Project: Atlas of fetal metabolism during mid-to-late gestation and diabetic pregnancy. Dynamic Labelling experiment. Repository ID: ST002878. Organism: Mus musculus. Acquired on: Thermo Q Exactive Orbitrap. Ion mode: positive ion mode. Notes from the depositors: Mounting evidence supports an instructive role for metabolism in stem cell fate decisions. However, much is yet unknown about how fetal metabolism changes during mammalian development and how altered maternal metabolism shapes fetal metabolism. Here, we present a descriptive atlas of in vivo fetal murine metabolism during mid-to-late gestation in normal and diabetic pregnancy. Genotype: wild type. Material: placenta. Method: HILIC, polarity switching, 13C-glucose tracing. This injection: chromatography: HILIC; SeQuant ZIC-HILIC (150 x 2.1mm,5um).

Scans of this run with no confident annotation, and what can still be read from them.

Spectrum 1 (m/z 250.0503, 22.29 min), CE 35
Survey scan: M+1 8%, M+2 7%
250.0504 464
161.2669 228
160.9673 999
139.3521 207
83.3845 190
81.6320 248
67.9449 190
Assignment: Ion formula C7H17KNO4S+; adduct and structure open. Another ion of the same compound would help confirm this.

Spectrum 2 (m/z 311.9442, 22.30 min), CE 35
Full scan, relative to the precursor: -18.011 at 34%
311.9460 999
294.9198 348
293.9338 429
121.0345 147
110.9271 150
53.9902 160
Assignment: Reads as inorganic or metal-containing ion. (p = 0.65)

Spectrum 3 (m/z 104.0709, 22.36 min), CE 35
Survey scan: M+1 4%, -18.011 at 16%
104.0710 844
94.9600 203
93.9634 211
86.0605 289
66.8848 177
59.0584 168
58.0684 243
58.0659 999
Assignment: Losses from the precursor: H2O to 86.0605, CH2O2 to 58.0659. Likely formula C4H9NO2 ([M+H]+, ion C4H10NO2+). (p = 0.70).
Possible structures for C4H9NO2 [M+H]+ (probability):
N-Ethylglycine, CCNCC(=O)O (17%)
something else (83%)

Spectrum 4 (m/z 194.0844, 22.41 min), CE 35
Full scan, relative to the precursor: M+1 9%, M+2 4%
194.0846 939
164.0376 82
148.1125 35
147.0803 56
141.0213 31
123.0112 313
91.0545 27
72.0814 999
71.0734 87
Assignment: Ion formula probably C7H16NO3S+. (p = 0.77)

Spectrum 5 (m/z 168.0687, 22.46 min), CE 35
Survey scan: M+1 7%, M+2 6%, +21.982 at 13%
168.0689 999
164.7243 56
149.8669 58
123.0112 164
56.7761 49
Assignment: Losses from the precursor: C2H7N to 123.0112. Ion formula C5H14NO3S+; adduct and structure open. Possibly formed in the source. (p = 0.93)

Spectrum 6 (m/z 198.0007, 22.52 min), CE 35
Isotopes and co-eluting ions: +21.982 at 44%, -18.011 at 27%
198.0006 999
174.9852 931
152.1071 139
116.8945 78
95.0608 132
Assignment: Reads as inorganic or metal-containing ion. A better scan would help confirm this. (p = 0.78)

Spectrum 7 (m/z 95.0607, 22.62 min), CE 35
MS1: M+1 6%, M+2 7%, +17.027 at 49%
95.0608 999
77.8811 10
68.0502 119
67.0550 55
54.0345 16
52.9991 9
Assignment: Losses from the precursor: HCN to 68.0502. Likely formula C5H6N2 ([M+H]+, ion C5H7N2+). (p = 0.75).
Possible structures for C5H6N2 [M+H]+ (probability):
2-methylpyrazine, Cc1cnccn1 (18%)
1-Vinylimidazole, C=Cn1ccnc1 (7%)
something else (75%)

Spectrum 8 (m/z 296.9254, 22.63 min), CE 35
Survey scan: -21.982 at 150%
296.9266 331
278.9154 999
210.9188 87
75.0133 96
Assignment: Losses from the precursor: H2O to 278.9154. Ion formula probably C5H7NaO7PS2+. A better scan would help confirm this. (p = 0.70)
